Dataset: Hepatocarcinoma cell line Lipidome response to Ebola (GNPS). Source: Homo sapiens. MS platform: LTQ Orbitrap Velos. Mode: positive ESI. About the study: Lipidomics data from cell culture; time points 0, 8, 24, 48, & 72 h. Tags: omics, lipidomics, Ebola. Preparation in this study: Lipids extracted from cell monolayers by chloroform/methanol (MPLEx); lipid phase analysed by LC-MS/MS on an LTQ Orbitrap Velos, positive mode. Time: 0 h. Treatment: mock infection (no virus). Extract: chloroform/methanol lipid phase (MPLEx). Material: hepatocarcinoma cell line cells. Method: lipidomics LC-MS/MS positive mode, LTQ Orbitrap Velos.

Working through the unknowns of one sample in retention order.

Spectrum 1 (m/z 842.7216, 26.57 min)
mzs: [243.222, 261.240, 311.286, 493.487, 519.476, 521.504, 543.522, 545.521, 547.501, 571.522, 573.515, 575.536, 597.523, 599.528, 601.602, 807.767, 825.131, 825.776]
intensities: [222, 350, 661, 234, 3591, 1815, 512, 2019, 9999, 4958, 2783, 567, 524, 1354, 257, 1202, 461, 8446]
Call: Best ion formula, uncertain: C53H96NO6+. Much of the strong signal is not assigned to this ion.

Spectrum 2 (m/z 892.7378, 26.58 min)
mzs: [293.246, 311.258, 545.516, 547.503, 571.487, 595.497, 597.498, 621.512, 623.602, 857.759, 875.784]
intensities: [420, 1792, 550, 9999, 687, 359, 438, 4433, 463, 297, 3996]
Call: Best ion formula, uncertain: C57H98NO6+. A better scan would help confirm this.

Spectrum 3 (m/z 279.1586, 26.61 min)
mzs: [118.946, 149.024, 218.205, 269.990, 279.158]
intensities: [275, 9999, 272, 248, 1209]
ann: [null, "C8H5O3+ (C8H18O lost)", null, null, "C16H23O4+ precursor"]
Call: C16H23O4+; most likely C16H22O4 as [M+H]+. No structure assigned. Likely class: Benzene and substituted derivatives. (p = 0.77).
Ranked candidates for C16H22O4 [M+H]+: Dibutyl phthalate, CCCCOC(=O)c1ccccc1C(=O)OCCCC (27%); Octyl hydrogen phthalate, CCCCCCCCOC(=O)c1ccccc1C(=O)O (8%); Diisobutyl phthalate, CC(C)COC(=O)c1ccccc1C(=O)OCC(C)C (7%); none of these (58%)

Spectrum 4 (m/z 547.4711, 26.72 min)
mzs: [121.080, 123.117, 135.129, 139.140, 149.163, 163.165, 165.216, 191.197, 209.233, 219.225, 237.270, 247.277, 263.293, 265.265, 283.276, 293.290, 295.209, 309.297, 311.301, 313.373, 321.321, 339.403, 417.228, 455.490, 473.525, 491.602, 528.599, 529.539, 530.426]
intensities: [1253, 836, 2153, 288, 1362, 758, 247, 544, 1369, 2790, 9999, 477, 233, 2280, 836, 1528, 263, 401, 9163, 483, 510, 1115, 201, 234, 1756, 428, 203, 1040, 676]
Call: Best ion formula, uncertain: C35H63O4+. A better scan would help confirm this. Much of the strong signal is not assigned to this ion.

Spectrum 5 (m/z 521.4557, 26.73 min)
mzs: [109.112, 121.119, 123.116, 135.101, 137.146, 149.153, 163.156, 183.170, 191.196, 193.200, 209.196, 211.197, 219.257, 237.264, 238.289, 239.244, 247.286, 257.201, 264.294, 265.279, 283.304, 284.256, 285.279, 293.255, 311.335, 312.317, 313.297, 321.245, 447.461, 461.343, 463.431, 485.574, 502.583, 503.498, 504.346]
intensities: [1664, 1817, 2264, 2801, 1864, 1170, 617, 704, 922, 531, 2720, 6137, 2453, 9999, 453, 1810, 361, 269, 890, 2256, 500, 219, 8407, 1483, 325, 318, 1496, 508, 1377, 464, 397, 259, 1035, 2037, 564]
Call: Composition C33H61O4+; not identified further. A better scan would help confirm this.

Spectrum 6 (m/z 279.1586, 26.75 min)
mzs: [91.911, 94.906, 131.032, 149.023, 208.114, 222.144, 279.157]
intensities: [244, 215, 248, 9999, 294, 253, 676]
ann: [null, null, null, "C8H5O3+ (C8H18O lost)", null, null, "C16H23O4+ precursor"]
Call: C16H23O4+; most likely C16H22O4 as [M+H]+. No structure assigned. (p = 0.86).
Ranked candidates for C16H22O4 [M+H]+: Dibutyl phthalate, CCCCOC(=O)c1ccccc1C(=O)OCCCC (29%); Diisobutyl phthalate, CC(C)COC(=O)c1ccccc1C(=O)OCC(C)C (8%); Octyl hydrogen phthalate, CCCCCCCCOC(=O)c1ccccc1C(=O)O (7%); 2-Methyl butyl propyl phthalate, CCCOC(=O)c1ccccc1C(=O)OCC(C)CC (3%); none of these (53%)

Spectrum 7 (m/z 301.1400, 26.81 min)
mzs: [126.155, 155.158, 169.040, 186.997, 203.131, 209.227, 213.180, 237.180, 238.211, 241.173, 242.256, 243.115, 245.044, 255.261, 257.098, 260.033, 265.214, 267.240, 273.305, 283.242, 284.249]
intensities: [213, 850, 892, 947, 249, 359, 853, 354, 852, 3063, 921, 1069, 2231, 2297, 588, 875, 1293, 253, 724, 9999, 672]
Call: Composition C16H22NaO4+; not identified further. Another ion of the same compound would help confirm this.

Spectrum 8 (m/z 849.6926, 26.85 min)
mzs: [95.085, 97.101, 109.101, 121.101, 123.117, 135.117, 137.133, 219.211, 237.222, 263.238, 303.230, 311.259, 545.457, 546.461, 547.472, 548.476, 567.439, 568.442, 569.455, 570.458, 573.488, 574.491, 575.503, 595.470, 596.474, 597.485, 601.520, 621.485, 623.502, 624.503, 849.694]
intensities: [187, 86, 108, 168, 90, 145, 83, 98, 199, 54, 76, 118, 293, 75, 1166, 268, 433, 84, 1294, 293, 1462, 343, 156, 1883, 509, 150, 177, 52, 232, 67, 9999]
ann: ["C7H11+", "C7H13+", "C8H13+", "C9H13+", "C9H15+", "C10H15+", "C10H17+", "C16H27+", "C16H29O+", null, "C18H32NaO2+", "C19H35O3+", "C35H61O4+", null, "C35H63O4+", null, null, null, null, null, "C37H65O4+", null, "C37H67O4+", null, null, "C37H66NaO4+", "C39H69O4+", null, null, null, "C53H94NaO6+ precursor"]
Call: Best ion formula, uncertain: C53H94NaO6+.
